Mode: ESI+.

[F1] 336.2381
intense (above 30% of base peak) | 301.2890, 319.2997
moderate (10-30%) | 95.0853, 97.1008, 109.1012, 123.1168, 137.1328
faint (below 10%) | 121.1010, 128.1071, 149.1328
Small ions: 123.1168 C9H15+, 121.1010 C9H13+, 109.1012 C8H13+, 97.1008 C7H13+, 95.0853 C7H11+. Formula: undetermined. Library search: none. RT = 894 s

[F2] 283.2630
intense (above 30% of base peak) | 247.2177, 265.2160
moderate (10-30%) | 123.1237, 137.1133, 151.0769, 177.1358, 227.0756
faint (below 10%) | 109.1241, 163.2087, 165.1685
Best ion formula, uncertain: C18H35O2+. Much of the strong signal is not assigned to this ion. RT = 881 s

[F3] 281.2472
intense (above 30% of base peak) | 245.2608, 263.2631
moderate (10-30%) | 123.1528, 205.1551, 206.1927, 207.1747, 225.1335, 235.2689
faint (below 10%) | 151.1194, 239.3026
Best ion formula, uncertain: C18H33O2+. Much of the strong signal is not assigned to this ion. RT = 862 s

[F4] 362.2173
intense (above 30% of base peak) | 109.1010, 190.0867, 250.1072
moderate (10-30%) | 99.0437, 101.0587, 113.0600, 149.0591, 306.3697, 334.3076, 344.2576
Small ions: 113.0600 C6H9O2+, 109.1010 C8H13+. Formula: undetermined. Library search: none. RT = 943 s

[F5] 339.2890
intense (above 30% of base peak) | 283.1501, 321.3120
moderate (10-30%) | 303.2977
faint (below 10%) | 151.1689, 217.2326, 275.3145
Ion formula C21H39O3+; adduct and structure open. This scan alone may not settle the call. Much of the strong signal is not assigned to this ion. RT = 949 s

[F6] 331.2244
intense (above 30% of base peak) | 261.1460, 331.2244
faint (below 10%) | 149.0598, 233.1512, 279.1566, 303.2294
Losses from the precursor: CO to 303.2294. Candidate ion formulas, none certain: C19H32NaO3+ (83% of fragment height). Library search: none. RT = 930 s

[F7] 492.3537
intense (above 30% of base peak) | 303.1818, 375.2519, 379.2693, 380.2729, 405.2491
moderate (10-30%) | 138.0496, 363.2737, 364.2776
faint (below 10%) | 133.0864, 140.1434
Small ions: 140.1434 C9H18N+, 133.0864 C6H13O3+. Formula: undetermined. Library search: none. RT = 947 s

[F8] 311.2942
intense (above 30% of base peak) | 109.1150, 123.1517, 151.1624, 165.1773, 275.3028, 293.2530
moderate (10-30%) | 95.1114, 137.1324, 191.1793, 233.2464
Best ion formula, uncertain: C20H39O2+. Much of the strong signal is not assigned to this ion. RT = 921 s

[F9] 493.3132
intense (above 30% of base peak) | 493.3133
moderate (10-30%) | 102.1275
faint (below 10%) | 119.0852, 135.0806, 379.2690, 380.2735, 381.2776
Ion formula C26H46NaO7+; adduct and structure open. This ion alone may not settle the call. RT = 843 s

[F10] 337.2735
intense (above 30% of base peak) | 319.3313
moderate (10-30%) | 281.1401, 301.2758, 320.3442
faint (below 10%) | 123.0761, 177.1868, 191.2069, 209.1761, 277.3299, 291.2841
Ion formula C21H37O3+; adduct and structure open. This scan alone may not settle the call. Much of the strong signal is not assigned to this ion. RT = 859 s

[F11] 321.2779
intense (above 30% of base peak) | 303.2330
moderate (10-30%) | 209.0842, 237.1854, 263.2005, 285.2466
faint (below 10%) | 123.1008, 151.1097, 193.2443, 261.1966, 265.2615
Best ion formula, uncertain: C21H37O2+. Much of the strong signal is not assigned to this ion. RT = 878 s

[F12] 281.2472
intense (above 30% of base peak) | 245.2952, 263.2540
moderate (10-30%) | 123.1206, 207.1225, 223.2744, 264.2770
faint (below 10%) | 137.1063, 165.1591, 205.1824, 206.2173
Ion formula C18H33O2+; adduct and structure open. This scan alone may not settle the call. Much of the strong signal is not assigned to this ion. RT = 924 s

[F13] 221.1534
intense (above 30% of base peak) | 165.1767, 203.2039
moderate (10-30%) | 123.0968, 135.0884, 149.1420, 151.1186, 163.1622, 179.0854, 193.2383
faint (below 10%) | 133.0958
Ion formula C14H21O2+; adduct and structure open. This scan alone may not settle the call. Much of the strong signal is not assigned to this ion. RT = 824 s

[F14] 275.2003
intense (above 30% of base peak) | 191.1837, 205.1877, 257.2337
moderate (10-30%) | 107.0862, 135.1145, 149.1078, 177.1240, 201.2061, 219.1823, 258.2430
Ion formula C18H27O2+; adduct and structure open. This scan alone may not settle the call. Much of the strong signal is not assigned to this ion. RT = 926 s

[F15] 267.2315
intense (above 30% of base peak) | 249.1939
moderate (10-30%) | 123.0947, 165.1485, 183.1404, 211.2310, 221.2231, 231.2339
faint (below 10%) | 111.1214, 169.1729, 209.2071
Ion formula C17H31O2+; adduct and structure open. This scan alone may not settle the call. Much of the strong signal is not assigned to this ion. RT = 906 s

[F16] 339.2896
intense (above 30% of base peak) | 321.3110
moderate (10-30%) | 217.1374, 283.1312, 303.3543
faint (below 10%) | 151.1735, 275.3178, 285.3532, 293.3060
Ion formula C21H39O3+; adduct and structure open. This scan alone may not settle the call. Much of the strong signal is not assigned to this ion. RT = 880 s

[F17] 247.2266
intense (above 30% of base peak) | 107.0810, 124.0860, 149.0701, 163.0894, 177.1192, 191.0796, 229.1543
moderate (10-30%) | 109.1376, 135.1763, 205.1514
Formula: undetermined. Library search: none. RT = 916 s

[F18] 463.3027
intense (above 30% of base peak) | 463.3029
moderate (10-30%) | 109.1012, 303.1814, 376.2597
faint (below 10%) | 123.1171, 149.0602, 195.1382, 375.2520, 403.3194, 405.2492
Likely formula C25H44O6 ([M+Na]+, ion C25H44NaO6+). This ion alone may not settle the call. RT = 941 s.
Peak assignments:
109.1012: C8H13+
123.1171: C9H15+
149.0602: C9H9O2+
195.1382: C12H19O2+
303.1814: C15H27O6+
463.3029: precursor

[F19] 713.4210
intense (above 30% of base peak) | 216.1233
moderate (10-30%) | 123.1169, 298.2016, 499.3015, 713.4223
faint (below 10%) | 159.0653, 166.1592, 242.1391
Small ions: 123.1169 C9H15+. Candidate ion formulas, none certain: C36H61N2O12+ (100% of fragment height). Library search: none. RT = 891 s

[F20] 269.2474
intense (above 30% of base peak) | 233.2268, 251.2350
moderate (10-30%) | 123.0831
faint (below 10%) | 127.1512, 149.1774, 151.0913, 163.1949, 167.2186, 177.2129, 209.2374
Best ion formula, uncertain: C17H33O2+. RT = 909 s

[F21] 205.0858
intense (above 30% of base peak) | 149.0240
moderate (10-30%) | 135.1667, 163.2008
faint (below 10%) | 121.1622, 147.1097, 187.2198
Best ion formula, uncertain: C12H13O3+. This scan alone may not settle the call. RT = 826 s.
Peak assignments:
149.0240: C8H5O3+ (loss of C4H8)

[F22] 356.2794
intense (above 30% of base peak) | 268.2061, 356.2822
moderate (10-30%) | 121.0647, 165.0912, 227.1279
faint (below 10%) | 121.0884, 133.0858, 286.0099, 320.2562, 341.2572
Candidate ion formulas, none certain: C20H38NO4+ (66% of fragment height). Assuming C20H38NO4+: assigned ions: 268.2061 C19H26N+, 227.1279 C12H19O4+, 165.0912 C10H13O2+, 121.0647 C8H9O+. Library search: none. RT = 828 s

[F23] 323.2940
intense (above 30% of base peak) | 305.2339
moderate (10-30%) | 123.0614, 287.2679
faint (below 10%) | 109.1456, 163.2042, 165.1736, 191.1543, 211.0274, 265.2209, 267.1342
Ion formula C21H39O2+; adduct and structure open. This scan alone may not settle the call. Much of the strong signal is not assigned to this ion. RT = 919 s

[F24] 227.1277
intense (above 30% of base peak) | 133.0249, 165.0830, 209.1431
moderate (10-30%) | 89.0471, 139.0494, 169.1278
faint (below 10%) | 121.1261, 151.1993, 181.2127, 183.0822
Ion formula C12H19O4+; adduct and structure open. This scan alone may not settle the call. Much of the strong signal is not assigned to this ion. RT = 897 s

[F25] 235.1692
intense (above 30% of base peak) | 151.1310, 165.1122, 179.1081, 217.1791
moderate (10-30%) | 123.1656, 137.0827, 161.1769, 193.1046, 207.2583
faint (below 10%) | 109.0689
Ion formula C15H23O2+; adduct and structure open. This scan alone may not settle the call. Much of the strong signal is not assigned to this ion. RT = 930 s

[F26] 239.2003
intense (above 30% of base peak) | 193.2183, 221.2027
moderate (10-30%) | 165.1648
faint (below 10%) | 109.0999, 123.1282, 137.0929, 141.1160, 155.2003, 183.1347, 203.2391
Ion formula C15H27O2+; adduct and structure open. This scan alone may not settle the call. Much of the strong signal is not assigned to this ion. RT = 915 s

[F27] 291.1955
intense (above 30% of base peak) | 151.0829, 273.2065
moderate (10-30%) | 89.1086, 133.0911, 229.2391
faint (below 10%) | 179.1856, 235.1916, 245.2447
Ion formula C18H27O3+; adduct and structure open. This scan alone may not settle the call. Much of the strong signal is not assigned to this ion. RT = 886 s

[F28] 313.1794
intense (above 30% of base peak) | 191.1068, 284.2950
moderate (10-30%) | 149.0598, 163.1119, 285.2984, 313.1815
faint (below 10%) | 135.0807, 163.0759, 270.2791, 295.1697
Likely formula C20H24O3 ([M+H]+, ion C20H25O3+). RT = 830 s.
Peak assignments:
135.0807: C9H11O+
149.0598: C9H9O2+
163.1119: C11H15O+
191.1068: C12H15O2+
313.1815: precursor
Candidates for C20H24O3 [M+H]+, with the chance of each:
2-[[4-[2-(4-ethoxyphenyl)propan-2-yl]phenoxy]methyl]oxirane, CCOc1ccc(C(C)(C)c2ccc(OCC3CO3)cc2)cc1 22%
COc1ccc(C(C)(C)c2ccc(OC(C)=O)c(C)c2)cc1C 6%
CCOc1ccc(C(C(=O)CC)c2ccc(OCC)cc2)cc1 (in silico) 4%
none of these 68%

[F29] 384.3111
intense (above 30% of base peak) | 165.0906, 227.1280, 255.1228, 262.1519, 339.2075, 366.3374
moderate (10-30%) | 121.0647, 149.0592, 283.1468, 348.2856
Best ion formula, uncertain: C22H42NO4+. This scan alone may not settle the call. RT = 900 s

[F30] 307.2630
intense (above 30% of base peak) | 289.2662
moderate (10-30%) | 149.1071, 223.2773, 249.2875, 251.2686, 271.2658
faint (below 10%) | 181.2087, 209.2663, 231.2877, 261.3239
Ion formula C20H35O2+; adduct and structure open. This scan alone may not settle the call. Much of the strong signal is not assigned to this ion. RT = 925 s

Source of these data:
Source: Homo sapiens
MS platform: LTQ Orbitrap Velos
Preparation in this study: MPLEx chloroform/methanol extraction, lipid (organic) phase analysed by LC-MS/MS on LTQ Orbitrap Velos, HSS T3 column, positive mode.
Sample: extract: MPLEx chloroform phase (lipids); material: primary human microvascular endothelial cells; treatment: mock infection; method: lipidomics, positive mode, HSS T3 column, LTQ Orbitrap Velos; time: 48 h
Study: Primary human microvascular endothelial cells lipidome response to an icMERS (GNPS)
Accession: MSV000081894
